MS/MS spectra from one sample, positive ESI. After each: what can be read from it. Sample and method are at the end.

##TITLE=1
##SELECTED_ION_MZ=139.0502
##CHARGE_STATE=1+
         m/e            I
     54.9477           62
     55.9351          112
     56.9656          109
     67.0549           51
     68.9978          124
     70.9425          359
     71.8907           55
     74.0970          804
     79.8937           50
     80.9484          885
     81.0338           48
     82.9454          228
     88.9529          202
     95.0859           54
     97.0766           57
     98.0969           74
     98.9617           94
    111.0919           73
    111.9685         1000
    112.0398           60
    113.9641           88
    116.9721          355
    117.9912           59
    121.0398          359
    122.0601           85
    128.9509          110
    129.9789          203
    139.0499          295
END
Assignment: Likely formula C6H6N2O2 ([M+H]+, ion C6H7N2O2+). Much of the strong signal is not assigned to this ion. RT = 21 s

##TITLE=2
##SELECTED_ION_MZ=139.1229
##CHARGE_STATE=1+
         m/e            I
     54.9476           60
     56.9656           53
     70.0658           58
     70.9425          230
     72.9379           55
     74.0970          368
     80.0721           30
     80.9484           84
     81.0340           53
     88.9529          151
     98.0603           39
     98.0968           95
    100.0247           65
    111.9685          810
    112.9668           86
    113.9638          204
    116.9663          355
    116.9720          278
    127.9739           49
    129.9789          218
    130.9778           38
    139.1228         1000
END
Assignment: Best ion formula, uncertain: C8H15N2+. This spectrum alone may not be enough to confirm it. Much of the strong signal is not assigned to this ion. RT = 59 s

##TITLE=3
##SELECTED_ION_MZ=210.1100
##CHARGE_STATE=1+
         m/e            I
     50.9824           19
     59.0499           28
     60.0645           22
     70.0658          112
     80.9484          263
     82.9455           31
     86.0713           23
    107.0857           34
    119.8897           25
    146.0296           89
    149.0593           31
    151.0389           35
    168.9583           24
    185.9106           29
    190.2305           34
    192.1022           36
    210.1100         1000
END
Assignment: The ion is C9H17NNaO3+. Another ion of the same compound would help confirm this. RT = 149 s

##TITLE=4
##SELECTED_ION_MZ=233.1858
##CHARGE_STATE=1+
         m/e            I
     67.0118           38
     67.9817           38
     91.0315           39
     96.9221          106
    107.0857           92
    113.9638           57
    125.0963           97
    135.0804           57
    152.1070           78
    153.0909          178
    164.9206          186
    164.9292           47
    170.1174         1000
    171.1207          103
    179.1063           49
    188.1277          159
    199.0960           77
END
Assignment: Likely formula C11H21NO3 ([M+NH4]+, ion C11H25N2O3+). RT = 150 s.
Annotated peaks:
107.0857: C8H11+ (loss of C3H14N2O3)
125.0963: C8H13O+ (loss of C3H12N2O2)
152.1070: C9H14NO+ (loss of C2H11NO2)
170.1174: C9H16NO2+ (loss of C2H9NO)
188.1277: C9H18NO3+ (loss of C2H7N)
Possible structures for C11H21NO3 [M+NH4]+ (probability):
24% ethyl 9-amino-9-oxononanoate, CCOC(=O)CCCCCCCC(N)=O
5% CN(C)C(=O)CCCCCCCC(=O)O (in silico)
71% something else

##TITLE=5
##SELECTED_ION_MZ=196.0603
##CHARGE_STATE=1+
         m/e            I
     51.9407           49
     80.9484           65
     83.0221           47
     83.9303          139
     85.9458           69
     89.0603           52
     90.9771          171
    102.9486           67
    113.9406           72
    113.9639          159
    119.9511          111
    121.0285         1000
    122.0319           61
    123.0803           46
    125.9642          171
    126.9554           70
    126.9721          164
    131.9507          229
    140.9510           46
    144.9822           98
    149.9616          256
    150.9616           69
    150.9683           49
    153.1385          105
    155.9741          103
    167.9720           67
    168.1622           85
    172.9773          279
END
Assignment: The ion is C9H10NO4+. Much of the strong signal is not assigned to this ion. RT = 151 s

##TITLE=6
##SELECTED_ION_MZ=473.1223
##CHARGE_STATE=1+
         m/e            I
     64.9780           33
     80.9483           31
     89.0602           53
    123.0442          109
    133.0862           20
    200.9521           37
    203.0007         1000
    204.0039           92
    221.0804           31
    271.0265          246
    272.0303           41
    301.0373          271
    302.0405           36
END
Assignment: Small ions: 123.0442 C7H7O2+, 89.0602 C4H9O2+. RT = 229 s

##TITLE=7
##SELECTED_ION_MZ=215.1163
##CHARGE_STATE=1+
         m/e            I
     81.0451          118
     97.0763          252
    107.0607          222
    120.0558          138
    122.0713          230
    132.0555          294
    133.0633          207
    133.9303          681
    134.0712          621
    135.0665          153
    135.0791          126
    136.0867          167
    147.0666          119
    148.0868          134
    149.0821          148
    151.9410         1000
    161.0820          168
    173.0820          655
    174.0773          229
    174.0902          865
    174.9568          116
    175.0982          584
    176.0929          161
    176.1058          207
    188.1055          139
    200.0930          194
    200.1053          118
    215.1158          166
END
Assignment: Precursor loses HCN to 188.1055. Small ions: 174.0773 C8H8N5+, 173.0820 C9H9N4+, 161.0820 C8H9N4+, 149.0821 C7H9N4+, 148.0868 C8H10N3+, 147.0666 C7H7N4+, 107.0607 C6H7N2+, 97.0763 C5H9N2+, 81.0451 C4H5N2+. RT = 457 s

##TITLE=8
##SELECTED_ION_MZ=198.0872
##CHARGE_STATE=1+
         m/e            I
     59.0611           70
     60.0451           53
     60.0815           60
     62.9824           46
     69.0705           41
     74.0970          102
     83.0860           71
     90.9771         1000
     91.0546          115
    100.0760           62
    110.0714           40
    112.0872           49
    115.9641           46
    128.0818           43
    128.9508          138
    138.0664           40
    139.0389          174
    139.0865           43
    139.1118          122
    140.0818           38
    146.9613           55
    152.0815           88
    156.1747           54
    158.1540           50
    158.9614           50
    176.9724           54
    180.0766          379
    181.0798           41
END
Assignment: Best ion formula, uncertain: C8H12N3O3+. This spectrum alone may not be enough to confirm it. Much of the strong signal is not assigned to this ion. RT = 496 s

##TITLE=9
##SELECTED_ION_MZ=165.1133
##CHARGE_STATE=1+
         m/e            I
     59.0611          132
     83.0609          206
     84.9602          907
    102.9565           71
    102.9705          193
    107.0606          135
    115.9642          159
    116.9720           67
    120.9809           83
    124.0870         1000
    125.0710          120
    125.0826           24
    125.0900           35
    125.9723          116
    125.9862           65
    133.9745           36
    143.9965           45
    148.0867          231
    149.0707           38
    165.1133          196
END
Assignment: Best ion formula, uncertain: C8H13N4+. RT = 500 s.
Annotated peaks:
59.0611: C2H7N2+ (loss of C6H6N2)
83.0609: C4H7N2+ (loss of C4H6N2)
107.0606: C6H7N2+ (loss of C2H6N2)
124.0870: C6H10N3+ (loss of C2H3N)
148.0867: C8H10N3+ (loss of NH3)
165.1133: C8H13N4+ precursor

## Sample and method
Sample origin: Homo sapiens
Instrument: Q Exactive
Material: blood plasma
Data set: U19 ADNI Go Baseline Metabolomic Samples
